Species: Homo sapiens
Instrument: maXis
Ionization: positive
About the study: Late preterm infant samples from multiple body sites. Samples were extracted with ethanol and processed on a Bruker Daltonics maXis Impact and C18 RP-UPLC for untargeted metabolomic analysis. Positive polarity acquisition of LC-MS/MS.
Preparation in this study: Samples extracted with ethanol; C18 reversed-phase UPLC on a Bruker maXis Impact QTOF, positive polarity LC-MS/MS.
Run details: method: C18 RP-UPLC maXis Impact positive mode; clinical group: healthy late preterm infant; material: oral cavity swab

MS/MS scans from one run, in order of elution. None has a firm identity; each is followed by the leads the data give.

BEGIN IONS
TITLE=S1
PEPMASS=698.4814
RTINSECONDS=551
81.0323 4 C5H5O+
87.0460 9 C4H7O2+
115.0775 9 C6H11O2+
117.0938 5
165.0933 5 C10H13O2+
184.0762 9
337.1085 5
337.2782 4
380.2459 4 C21H34NO5+
387.2355 5
503.3265 4
621.4223 4
695.5315 5
698.4805 100 C38H69NO8P+ (precursor)
END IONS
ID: A weak lead: PC 30:4, C38H68NO8P, [M+H]+. A better scan would help confirm this.

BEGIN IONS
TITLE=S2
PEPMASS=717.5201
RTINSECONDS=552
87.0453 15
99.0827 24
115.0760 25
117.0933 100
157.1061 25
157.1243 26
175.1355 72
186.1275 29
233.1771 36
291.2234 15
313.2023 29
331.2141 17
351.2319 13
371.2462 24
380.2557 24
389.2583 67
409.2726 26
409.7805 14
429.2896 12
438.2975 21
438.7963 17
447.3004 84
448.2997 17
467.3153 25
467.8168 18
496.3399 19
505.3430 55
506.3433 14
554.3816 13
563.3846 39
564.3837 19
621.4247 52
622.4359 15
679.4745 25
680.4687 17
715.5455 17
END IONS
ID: Candidate ion formulas, none certain: C40H69N4O7+ (score 0.09, explains 92%). Low-mass fragments fit 117.0933 C6H13O2+, 87.0453 C4H7O2+.

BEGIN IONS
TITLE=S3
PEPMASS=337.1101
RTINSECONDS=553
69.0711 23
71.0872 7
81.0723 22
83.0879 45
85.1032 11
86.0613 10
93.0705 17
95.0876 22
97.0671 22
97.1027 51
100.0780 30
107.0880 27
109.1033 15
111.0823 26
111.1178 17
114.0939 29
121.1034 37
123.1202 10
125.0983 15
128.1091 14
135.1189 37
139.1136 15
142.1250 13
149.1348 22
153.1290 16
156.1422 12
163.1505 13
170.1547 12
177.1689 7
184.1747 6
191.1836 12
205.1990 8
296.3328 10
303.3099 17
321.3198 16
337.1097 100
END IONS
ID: Low-mass fragments fit 163.1505 C12H19+, 149.1348 C11H17+, 142.1250 C8H16NO+, 135.1189 C10H15+, 128.1091 C7H14NO+, 125.0983 C8H13O+, 121.1034 C9H13+, 111.1178 C8H15+, 109.1033 C8H13+, 97.1027 C7H13+, 95.0876 C7H11+, 86.0613 C4H8NO+, 85.1032 C6H13+, 71.0872 C5H11+, 69.0711 C5H9+.

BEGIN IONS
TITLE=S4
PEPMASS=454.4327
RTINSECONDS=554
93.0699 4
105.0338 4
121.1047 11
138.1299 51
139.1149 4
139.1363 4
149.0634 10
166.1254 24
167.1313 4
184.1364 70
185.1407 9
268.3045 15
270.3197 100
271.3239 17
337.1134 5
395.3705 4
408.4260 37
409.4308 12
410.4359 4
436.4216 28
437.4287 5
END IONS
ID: Losses from the precursor: H2O to 436.4216, CH2O2 to 408.4260. Low-mass fragments fit 138.1299 C9H16N+.

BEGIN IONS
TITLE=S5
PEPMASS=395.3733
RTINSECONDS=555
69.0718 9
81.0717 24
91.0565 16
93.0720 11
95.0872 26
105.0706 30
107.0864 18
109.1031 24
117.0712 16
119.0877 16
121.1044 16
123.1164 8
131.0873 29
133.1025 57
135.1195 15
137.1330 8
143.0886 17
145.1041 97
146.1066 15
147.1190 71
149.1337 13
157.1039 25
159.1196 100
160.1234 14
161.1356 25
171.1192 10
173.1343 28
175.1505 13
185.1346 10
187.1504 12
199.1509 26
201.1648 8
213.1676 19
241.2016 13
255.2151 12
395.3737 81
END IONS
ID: Low-mass fragments fit 149.1337 C11H17+, 109.1031 C8H13+, 107.0864 C8H11+, 95.0872 C7H11+, 93.0720 C7H9+, 81.0717 C6H9+, 69.0718 C5H9+.

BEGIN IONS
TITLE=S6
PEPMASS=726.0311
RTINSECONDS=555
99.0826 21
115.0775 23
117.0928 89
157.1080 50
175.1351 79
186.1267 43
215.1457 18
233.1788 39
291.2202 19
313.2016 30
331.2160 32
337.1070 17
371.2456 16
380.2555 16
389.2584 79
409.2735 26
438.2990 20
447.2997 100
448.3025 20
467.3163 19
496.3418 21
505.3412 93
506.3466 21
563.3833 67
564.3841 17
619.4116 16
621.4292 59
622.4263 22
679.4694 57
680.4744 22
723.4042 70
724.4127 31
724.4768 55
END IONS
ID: Low-mass fragments fit 115.0775 C6H11O2+, 99.0826 C6H11O+.

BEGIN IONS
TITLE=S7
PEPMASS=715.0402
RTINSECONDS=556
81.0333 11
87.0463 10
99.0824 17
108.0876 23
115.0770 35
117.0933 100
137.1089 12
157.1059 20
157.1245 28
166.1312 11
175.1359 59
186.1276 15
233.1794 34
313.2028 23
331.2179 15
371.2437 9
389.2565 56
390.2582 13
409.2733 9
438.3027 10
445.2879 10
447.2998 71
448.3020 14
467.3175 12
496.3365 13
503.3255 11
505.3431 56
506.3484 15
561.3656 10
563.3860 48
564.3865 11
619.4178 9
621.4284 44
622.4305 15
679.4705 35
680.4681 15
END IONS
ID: Low-mass fragments fit 157.1245 C9H17O2+, 137.1089 C8H13N2+, 117.0933 C6H13O2+, 99.0824 C6H11O+.

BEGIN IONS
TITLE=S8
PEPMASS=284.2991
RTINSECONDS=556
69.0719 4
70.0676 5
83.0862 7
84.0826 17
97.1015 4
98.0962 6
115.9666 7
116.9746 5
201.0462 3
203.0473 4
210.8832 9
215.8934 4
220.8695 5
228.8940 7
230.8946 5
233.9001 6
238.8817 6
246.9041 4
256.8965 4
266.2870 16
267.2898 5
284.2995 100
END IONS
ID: Likely inorganic or metal-containing ion. A better scan would help confirm this.

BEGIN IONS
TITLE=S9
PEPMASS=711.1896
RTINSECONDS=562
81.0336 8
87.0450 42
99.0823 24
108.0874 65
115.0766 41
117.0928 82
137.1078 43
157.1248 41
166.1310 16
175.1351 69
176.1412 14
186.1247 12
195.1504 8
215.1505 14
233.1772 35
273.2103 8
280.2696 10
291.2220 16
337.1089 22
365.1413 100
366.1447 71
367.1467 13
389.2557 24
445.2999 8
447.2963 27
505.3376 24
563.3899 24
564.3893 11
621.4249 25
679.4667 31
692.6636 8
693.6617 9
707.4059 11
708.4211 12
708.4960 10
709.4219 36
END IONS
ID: Low-mass fragments fit 157.1248 C9H17O2+, 87.0450 C4H7O2+.

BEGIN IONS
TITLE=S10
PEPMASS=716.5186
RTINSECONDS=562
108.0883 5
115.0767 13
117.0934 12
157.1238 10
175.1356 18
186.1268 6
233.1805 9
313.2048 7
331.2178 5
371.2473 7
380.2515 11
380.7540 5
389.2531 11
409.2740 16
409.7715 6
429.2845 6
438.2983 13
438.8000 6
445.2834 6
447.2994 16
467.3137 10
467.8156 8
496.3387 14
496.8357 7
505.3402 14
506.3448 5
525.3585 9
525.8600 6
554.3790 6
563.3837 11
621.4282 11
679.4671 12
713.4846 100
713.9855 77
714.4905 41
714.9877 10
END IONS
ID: Tentative composition C39H75NO8P+. A better scan would help confirm this. Much of the strong signal is not assigned to this ion.

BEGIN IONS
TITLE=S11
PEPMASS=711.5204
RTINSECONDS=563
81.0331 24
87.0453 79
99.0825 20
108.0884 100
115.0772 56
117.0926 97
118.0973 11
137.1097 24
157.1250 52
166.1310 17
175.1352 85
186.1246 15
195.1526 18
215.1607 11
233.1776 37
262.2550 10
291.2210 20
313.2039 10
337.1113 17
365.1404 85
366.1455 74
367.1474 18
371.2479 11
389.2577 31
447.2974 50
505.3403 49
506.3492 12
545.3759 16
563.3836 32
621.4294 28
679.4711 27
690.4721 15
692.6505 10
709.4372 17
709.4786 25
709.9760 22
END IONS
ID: Low-mass fragments fit 137.1097 C8H13N2+, 99.0825 C6H11O+, 87.0453 C4H7O2+.

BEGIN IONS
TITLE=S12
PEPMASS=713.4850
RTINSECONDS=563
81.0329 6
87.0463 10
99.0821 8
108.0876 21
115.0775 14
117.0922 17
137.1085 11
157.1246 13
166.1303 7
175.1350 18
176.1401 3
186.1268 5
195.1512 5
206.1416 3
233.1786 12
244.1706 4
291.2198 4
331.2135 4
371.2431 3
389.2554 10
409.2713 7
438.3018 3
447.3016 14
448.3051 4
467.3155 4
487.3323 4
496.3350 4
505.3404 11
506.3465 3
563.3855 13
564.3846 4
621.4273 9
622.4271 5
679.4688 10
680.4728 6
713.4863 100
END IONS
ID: Losses from the precursor: C3H9NO2 to 622.4271. Low-mass fragments fit 157.1246 C9H17O2+, 137.1085 C8H13N2+, 115.0775 C6H11O2+, 87.0463 C4H7O2+.

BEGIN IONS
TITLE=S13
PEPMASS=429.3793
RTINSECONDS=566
81.0715 5 C6H9+
95.0878 10 C7H11+
97.1018 3 C7H13+
105.0714 3 C8H9+
107.0877 5 C8H11+
109.1029 6 C8H13+
111.1186 3 C8H15+
121.1029 4 C9H13+
123.1198 4
131.0874 3 C10H11+
133.1033 5 C10H13+
135.1196 7
145.1040 6
147.1187 6 C11H15+
149.0974 3 C10H13O+
149.1346 4 C11H17+
157.1037 6 C12H13+
159.1189 10 C12H15+
161.0992 3
161.1353 4
163.1142 5 C11H15O+
171.1215 3
173.1345 5 C13H17+
175.1153 13
176.1187 3
185.1365 3
189.1314 3
201.1327 3
229.1610 3 C16H21O+
253.2004 4
271.2100 4
393.3567 10 C29H45+ (2 H2O lost)
394.3661 3
411.3684 22 C29H47O+ (H2O lost)
412.3707 7
429.3788 100 C29H49O2+ (precursor)
END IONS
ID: [M+H]+ of C29H48O2; a weak lead is CCC(CCC(C)C1CCC2C3C(=O)C=C4CC(O)CCC4(C)C3CCC12C)C(C)C or something close to it. Likely class: Steroids and steroid derivatives.
Chance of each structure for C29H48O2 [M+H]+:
- CCC(CCC(C)C1CCC2C3C(=O)C=C4CC(O)CCC4(C)C3CCC12C)C(C)C, p=0.24
- 6alpha-hydroxystigmast-4-en-3-one, CCC(CCC(C)C1CCC2C3CC(O)C4=CC(=O)CCC4(C)C3CCC12C)C(C)C, p=0.10
- CCC(CCC(C)C1CCC2C3C(C=O)=C4CC(O)CCC4(C)C3CCC12C)C(C)C, p=0.05
- something else, p=0.61

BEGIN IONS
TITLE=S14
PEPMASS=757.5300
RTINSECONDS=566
81.0329 1
87.0455 1 C4H7O2+
99.0822 1 C6H11O+
115.0769 1 C6H11O2+
117.0929 4 C6H13O2+
157.1065 2
157.1257 1
175.1358 3
184.0766 8 C12H10NO+
186.1274 2
215.1491 1
233.1787 2
244.1683 1
273.1917 1 C15H26N2NaO+
313.2036 2
331.2102 1
371.2475 1
389.2561 4
390.2609 1
445.2379 1
445.2860 1
447.2985 4
448.3018 1
503.3305 1
505.3415 4
506.3459 1
563.3851 4
564.3876 1
621.4289 3
622.4254 1
679.4706 3
680.4728 1
719.5018 1
737.5107 2
738.5128 1
757.5306 100 C42H75N2NaO6P+ (precursor)
END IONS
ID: Tentative composition C42H75N2NaO6P+. Another ion of the same compound would help confirm this.

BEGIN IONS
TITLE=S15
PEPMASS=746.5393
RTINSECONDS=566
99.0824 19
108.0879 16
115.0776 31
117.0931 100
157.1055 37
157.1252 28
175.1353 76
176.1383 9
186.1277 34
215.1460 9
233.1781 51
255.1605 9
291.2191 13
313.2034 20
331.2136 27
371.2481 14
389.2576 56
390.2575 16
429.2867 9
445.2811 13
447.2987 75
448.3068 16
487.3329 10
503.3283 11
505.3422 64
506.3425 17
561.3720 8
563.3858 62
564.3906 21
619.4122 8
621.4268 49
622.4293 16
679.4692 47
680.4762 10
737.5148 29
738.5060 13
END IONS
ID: Candidate ion formulas, none certain: C40H76NO11+ (score 0.18, explains 87%). Low-mass fragments fit 117.0931 C6H13O2+, 115.0776 C6H11O2+, 99.0824 C6H11O+.
